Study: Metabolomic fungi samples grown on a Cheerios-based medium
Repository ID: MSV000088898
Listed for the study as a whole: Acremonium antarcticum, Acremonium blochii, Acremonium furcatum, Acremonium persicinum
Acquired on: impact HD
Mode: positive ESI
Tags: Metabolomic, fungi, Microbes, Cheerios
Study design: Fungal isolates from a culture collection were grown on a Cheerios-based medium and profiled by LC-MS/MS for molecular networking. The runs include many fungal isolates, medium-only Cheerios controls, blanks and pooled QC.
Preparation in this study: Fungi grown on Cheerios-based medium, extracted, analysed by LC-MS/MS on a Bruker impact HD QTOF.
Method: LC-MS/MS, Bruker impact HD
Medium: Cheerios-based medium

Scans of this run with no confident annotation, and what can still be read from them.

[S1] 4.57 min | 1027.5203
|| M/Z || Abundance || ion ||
|| 119.0845 || 7 || C9H11+ ||
|| 147.1163 || 58 || C11H15+ ||
|| 148.1189 || 6 ||  ||
|| 171.1157 || 8 || C13H15+ ||
|| 173.1321 || 100 || C13H17+ ||
|| 174.1348 || 13 ||  ||
|| 175.1473 || 38 || C13H19+ ||
|| 199.1119 || 8 ||  ||
|| 199.1462 || 5 ||  ||
|| 201.1264 || 7 || C14H17O+ ||
|| 217.1227 || 12 ||  ||
|| 227.1063 || 22 || C15H15O2+ ||
|| 227.1427 || 5 || C16H19O+ ||
|| 243.1390 || 13 ||  ||
|| 245.1172 || 32 || C16H16NNa+• ||
|| 245.1536 || 80 ||  ||
|| 246.1212 || 4 ||  ||
|| 246.1568 || 10 ||  ||
|| 263.1275 || 17 ||  ||
|| 471.2339 || 4 ||  ||
|| 489.2283 || 6 ||  ||
|| 507.2381 || 4 ||  ||
Annotation: Ion formula probably C49H76N6NaO16+. This ion alone may not settle the call. Confidence 0.81.

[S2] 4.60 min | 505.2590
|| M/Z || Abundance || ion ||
|| 119.0847 || 3 ||  ||
|| 131.0849 || 4 ||  ||
|| 143.0853 || 4 ||  ||
|| 145.1005 || 9 || C11H13+ ||
|| 147.1160 || 2 ||  ||
|| 156.0926 || 3 ||  ||
|| 157.1001 || 3 ||  ||
|| 158.1084 || 6 ||  ||
|| 171.1163 || 13 || C13H15+ ||
|| 173.1320 || 100 || C13H17+ ||
|| 174.1355 || 14 ||  ||
|| 189.0906 || 3 ||  ||
|| 199.1114 || 16 || C14H15O+ ||
|| 200.1144 || 2 ||  ||
|| 201.1269 || 2 ||  ||
|| 203.1067 || 2 ||  ||
|| 217.1222 || 6 || C14H17O2+ ||
|| 227.1060 || 8 || C15H15O2+ ||
|| 245.1172 || 4 ||  ||
|| 263.1277 || 3 ||  ||
|| 437.2343 || 5 ||  ||
Annotation: Ion formula probably C31H37O6+. Confidence 0.52.

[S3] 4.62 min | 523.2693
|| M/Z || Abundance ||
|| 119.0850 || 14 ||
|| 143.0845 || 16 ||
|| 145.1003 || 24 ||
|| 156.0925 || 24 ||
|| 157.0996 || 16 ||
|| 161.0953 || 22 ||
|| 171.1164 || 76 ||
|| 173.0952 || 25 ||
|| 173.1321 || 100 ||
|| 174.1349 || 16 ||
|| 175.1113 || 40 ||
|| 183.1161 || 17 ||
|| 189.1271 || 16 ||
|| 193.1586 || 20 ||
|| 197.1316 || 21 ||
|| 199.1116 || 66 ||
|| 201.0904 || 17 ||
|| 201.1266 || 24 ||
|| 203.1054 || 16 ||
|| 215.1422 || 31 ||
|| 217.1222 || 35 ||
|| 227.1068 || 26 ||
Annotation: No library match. No confident formula. By mass alone: 173.1321 C13H17+, 171.1164 C13H15+, 145.1003 C11H13+, 143.0845 C11H11+, 119.0850 C9H11+.

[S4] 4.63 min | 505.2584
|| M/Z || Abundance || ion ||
|| 113.0588 || 2 ||  ||
|| 119.0842 || 4 ||  ||
|| 131.0848 || 4 ||  ||
|| 143.0847 || 5 || C11H11+ ||
|| 145.1003 || 8 || C11H13+ ||
|| 147.1158 || 5 || C11H15+ ||
|| 156.0927 || 3 ||  ||
|| 158.1086 || 5 ||  ||
|| 171.1163 || 11 || C13H15+ ||
|| 173.1320 || 100 || C13H17+ ||
|| 174.1353 || 15 ||  ||
|| 175.1466 || 4 ||  ||
|| 183.1166 || 2 ||  ||
|| 199.1115 || 15 || C14H15O+ ||
|| 200.1145 || 2 ||  ||
|| 201.1262 || 3 ||  ||
|| 217.1223 || 5 || C14H17O2+ ||
|| 225.1281 || 2 ||  ||
|| 227.1063 || 12 || C15H15O2+ ||
|| 228.1093 || 2 ||  ||
|| 245.1174 || 5 ||  ||
|| 437.2350 || 3 ||  ||
Annotation: Ion formula probably C31H37O6+. Confidence 0.52.

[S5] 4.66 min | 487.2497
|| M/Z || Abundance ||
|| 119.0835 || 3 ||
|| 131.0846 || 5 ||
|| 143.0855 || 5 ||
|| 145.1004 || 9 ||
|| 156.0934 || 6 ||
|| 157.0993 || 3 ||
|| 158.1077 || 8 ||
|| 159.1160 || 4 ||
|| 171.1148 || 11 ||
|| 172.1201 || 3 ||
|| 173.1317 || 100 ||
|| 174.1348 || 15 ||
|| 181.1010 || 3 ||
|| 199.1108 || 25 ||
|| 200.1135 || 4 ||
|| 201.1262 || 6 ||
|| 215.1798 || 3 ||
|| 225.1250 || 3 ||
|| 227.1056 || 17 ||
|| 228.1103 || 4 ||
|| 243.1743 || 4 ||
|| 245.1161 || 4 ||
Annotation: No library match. No confident formula. By mass alone: 173.1317 C13H17+, 145.1004 C11H13+, 131.0846 C10H11+.

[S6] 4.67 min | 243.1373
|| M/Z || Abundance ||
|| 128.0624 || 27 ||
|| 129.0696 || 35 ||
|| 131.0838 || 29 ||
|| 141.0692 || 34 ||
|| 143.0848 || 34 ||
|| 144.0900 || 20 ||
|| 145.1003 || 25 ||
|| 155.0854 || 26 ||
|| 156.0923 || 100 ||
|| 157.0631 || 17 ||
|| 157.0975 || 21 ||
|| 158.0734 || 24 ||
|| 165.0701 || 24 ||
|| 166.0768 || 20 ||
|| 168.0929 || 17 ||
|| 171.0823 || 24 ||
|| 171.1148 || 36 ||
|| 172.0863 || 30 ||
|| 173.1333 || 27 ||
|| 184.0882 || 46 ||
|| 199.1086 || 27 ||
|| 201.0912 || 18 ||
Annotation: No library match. No confident formula. By mass alone: 172.0863 C10H10N3+, 155.0854 C12H11+, 145.1003 C11H13+, 143.0848 C11H11+, 141.0692 C11H9+, 129.0696 C10H9+.

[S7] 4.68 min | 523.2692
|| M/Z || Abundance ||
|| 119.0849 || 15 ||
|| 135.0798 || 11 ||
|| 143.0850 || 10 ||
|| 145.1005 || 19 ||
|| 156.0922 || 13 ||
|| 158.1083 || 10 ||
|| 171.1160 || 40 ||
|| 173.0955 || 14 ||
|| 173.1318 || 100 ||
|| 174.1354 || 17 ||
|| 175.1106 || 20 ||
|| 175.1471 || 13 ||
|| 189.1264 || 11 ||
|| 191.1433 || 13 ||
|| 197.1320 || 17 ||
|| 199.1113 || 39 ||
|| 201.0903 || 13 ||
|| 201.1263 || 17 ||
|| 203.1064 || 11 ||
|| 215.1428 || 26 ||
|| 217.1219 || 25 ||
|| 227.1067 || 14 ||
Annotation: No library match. No confident formula. By mass alone: 173.1318 C13H17+, 171.1160 C13H15+, 145.1005 C11H13+, 143.0850 C11H11+, 135.0798 C9H11O+, 119.0849 C9H11+.

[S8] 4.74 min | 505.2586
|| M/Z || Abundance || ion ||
|| 119.0845 || 3 ||  ||
|| 131.0845 || 4 ||  ||
|| 143.0847 || 3 ||  ||
|| 145.1003 || 8 || C11H13+ ||
|| 156.0920 || 3 ||  ||
|| 158.1082 || 6 ||  ||
|| 171.1163 || 10 || C13H15+ ||
|| 173.1317 || 100 || C13H17+ ||
|| 174.1351 || 12 ||  ||
|| 199.1115 || 13 || C14H15O+ ||
|| 201.0897 || 2 ||  ||
|| 201.1268 || 2 ||  ||
|| 217.1220 || 4 ||  ||
|| 227.1057 || 10 || C15H15O2+ ||
|| 245.1166 || 3 ||  ||
Annotation: Ion formula probably C31H37O6+. Confidence 0.52.

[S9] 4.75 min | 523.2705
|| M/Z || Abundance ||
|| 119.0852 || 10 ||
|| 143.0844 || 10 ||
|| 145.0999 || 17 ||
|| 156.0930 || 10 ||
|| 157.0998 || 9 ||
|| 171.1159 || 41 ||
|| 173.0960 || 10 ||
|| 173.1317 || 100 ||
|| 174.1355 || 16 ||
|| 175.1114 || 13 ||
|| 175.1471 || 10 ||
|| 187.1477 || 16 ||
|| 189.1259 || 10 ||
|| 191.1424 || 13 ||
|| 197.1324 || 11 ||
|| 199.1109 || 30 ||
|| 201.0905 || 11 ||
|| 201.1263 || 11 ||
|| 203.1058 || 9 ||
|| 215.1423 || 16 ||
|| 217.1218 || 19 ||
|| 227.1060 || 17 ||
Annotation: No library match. Candidate ion formulas, none certain: C32H35N4O3+, score 0.15. By mass alone: 173.1317 C13H17+, 171.1159 C13H15+, 145.0999 C11H13+, 143.0844 C11H11+, 119.0852 C9H11+.

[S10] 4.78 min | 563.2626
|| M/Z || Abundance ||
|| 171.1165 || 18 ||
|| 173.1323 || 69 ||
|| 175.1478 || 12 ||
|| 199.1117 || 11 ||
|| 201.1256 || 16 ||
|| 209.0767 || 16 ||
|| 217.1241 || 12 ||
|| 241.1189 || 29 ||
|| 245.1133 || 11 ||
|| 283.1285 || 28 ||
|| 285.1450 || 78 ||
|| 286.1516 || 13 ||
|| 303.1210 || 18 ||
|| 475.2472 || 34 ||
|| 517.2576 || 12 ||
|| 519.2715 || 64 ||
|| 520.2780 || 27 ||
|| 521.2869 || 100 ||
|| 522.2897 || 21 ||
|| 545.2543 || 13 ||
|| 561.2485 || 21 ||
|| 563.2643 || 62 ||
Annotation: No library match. No confident formula. Precursor loses CO2 to 519.2715. By mass alone: 171.1165 C13H15+.

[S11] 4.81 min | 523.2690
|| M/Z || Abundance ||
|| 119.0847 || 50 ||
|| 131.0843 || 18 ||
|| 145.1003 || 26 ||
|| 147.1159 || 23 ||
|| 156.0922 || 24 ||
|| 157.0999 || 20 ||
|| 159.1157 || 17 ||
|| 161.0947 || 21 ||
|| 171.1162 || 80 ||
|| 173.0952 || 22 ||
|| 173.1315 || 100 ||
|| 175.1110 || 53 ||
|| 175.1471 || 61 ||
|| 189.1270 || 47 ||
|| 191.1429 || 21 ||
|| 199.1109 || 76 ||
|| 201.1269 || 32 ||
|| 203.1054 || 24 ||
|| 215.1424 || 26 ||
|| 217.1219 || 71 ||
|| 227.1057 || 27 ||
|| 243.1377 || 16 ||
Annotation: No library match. Candidate ion formulas, none certain: C31H39O7+, score 0.87. Under C31H39O7+: main product ions: 243.1377 C16H19O2+, 227.1057 C15H15O2+, 217.1219 C14H17O2+, 215.1424 C15H19O+, 203.1054 C13H15O2+, 201.1269 C14H17O+, 199.1109 C14H15O+, 191.1429 C13H19O+, 189.1270 C13H17O+, 175.1471 C13H19+, 175.1110 C12H15O+, 173.1315 C13H17+, 173.0952 C12H13O+, 171.1162 C13H15+, 161.0947 C11H13O+, 159.1157 C12H15+, 157.0999 C12H13+, 147.1159 C11H15+, 145.1003 C11H13+, 131.0843 C10H11+, 119.0847 C9H11+.

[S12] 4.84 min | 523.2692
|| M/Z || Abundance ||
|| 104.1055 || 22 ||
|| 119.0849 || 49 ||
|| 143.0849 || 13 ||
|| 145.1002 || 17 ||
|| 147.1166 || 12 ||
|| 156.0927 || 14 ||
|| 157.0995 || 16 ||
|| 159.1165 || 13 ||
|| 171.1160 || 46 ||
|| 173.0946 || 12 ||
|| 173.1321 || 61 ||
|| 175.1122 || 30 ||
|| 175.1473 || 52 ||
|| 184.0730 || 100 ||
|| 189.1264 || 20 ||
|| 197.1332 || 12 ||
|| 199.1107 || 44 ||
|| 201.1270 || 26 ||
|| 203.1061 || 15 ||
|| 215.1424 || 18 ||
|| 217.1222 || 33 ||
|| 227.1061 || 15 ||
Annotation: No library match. No confident formula. By mass alone: 173.1321 C13H17+, 171.1160 C13H15+, 159.1165 C12H15+, 147.1166 C11H15+, 145.1002 C11H13+, 143.0849 C11H11+, 119.0849 C9H11+.

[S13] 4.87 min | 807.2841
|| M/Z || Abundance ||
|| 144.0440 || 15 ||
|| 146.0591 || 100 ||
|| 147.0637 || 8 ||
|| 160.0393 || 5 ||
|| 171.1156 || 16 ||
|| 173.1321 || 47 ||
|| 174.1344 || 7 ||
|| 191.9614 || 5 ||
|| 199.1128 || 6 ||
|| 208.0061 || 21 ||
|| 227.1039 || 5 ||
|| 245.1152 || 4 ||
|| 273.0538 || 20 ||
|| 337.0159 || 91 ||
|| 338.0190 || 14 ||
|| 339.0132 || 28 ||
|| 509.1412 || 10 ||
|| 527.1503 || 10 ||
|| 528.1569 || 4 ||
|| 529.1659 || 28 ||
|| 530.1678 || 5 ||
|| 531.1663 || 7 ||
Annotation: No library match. No confident formula. By mass alone: 173.1321 C13H17+, 171.1156 C13H15+.

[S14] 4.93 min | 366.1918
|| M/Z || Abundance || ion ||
|| 81.0333 || 4 ||  ||
|| 95.0854 || 9 || C7H11+ ||
|| 112.0390 || 5 || C5H6NO2+ ||
|| 121.0599 || 4 ||  ||
|| 123.0790 || 18 || C8H11O+ ||
|| 138.0176 || 100 || C6H4NO3+ ||
|| 138.0910 || 33 || C8H12NO+ ||
|| 139.0206 || 9 ||  ||
|| 151.1102 || 4 ||  ||
|| 154.0496 || 11 || C7H8NO3+ ||
|| 156.0271 || 9 ||  ||
|| 159.1156 || 4 ||  ||
|| 198.1125 || 7 || C10H16NO3+ ||
|| 224.0904 || 16 || C11H14NO4+ ||
|| 226.1071 || 4 ||  ||
|| 234.0766 || 11 ||  ||
|| 234.1111 || 21 || C13H16NO3+ ||
|| 235.0828 || 4 ||  ||
|| 242.1015 || 21 || C11H16NO5+ ||
|| 252.0861 || 6 || C12H14NO5+ ||
|| 270.0998 || 5 ||  ||
|| 320.1841 || 6 || C18H26NO4+ (CH2O2 lost) ||
Annotation: Ion formula probably C19H28NO6+. Confidence 0.70.
Structure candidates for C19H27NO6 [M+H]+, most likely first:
Harzianic acid, CCCC=CC=CC(O)=C1C(=O)C(CC(O)(C(=O)O)C(C)C)N(C)C1=O (0.32)
CCCC=CC=CC(O)=C1C(=O)NC(CC(O)(C(=O)O)C(C)CC)C1=O (in silico) (0.06)
none of these (0.62)

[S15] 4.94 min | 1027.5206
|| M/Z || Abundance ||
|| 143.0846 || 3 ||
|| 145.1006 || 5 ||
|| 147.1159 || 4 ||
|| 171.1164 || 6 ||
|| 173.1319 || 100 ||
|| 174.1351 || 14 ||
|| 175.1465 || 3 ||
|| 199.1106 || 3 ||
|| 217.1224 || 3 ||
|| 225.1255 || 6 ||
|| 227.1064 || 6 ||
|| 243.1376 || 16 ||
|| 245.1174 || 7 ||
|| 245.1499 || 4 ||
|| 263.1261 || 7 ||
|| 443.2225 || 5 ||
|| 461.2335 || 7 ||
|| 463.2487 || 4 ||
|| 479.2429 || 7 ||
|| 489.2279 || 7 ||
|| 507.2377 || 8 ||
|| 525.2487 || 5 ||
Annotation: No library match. No confident formula. By mass alone: 173.1319 C13H17+, 171.1164 C13H15+.
